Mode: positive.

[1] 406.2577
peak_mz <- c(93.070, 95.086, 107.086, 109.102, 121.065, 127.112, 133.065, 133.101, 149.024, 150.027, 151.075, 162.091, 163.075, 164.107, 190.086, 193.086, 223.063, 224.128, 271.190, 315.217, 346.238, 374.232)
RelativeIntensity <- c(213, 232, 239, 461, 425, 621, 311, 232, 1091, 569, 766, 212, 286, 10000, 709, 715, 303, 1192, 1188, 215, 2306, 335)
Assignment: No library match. Formula candidates: C23H36NO5+ (81% of fragment height). Precursor loses C2H4O2 to 346.238. Fragments with one fitting formula: 164.107 C10H14NO+, 149.024 C8H5O3+, 127.112 C8H15O+. Retention 624 s.

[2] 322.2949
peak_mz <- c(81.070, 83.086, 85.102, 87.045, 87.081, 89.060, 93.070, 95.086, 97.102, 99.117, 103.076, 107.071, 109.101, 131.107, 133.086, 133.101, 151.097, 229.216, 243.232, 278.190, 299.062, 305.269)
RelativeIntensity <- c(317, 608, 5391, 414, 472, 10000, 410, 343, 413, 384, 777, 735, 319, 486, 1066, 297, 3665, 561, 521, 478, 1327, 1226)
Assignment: Tentatively 2-[2-(2-undecoxyethoxy)ethoxy]ethanol, CCCCCCCCCCCOCCOCCOCCO or a related isomer (C17H36O4, [M+NH4]+). Likely class: Organooxygen compounds. Retention 634 s.
Candidates for C17H36O4 [M+NH4]+, with the chance of each: 2-[2-(2-undecoxyethoxy)ethoxy]ethanol, CCCCCCCCCCCOCCOCCOCCO, p=0.65; 2-[2-[2-(9-methyldecoxy)ethoxy]ethoxy]ethanol, CC(C)CCCCCCCCOCCOCCOCCO, p=0.07; not listed, p=0.28
Assigned peaks: m/z 83.086 C6H11+; m/z 85.102 C6H13+; m/z 87.045 C4H7O2+; m/z 87.081 C5H11O+; m/z 93.070 C7H9+; m/z 97.102 C7H13+; m/z 103.076 C5H11O2+; m/z 107.071 C4H11O3+; m/z 131.107 C7H15O2+; m/z 151.097 C6H15O4+; m/z 243.232 C15H31O2+ (C2H9NO2 lost); m/z 305.269 C17H37O4+ (NH3 lost)

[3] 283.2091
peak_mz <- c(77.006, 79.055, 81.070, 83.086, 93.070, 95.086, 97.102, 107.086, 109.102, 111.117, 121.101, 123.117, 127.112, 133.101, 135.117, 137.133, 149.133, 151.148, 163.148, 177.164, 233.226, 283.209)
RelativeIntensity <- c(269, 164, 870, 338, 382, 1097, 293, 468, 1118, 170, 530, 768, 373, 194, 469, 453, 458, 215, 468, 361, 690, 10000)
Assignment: Best ion formula, uncertain: C17H31OS+. Retention 631 s.
Assigned peaks: m/z 77.006 C2H5OS+; m/z 79.055 C6H7+; m/z 81.070 C6H9+; m/z 83.086 C6H11+; m/z 93.070 C7H9+; m/z 95.086 C7H11+; m/z 97.102 C7H13+; m/z 107.086 C8H11+; m/z 109.102 C8H13+; m/z 111.117 C8H15+; m/z 121.101 C9H13+; m/z 123.117 C9H15+; m/z 127.112 C8H15O+; m/z 133.101 C10H13+; m/z 135.117 C10H15+; m/z 137.133 C10H17+; m/z 149.133 C11H17+; m/z 151.148 C11H19+; m/z 163.148 C12H19+; m/z 177.164 C13H21+; m/z 233.226 C17H29+ (H2OS lost); m/z 283.209 precursor

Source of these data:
Source given for the study: environmental samples
Acquired on: Q Exactive
Preparation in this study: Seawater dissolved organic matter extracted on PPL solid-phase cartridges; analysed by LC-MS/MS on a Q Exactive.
Sample metadata: material: seawater dissolved organic matter (PPL extract); extract: PPL solid phase extraction; setting: coastal survey (MBHUI)
Title: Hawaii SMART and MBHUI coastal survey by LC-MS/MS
Keywords: DOM, Hawaii, Non-targeted LC-MS/MS
Repository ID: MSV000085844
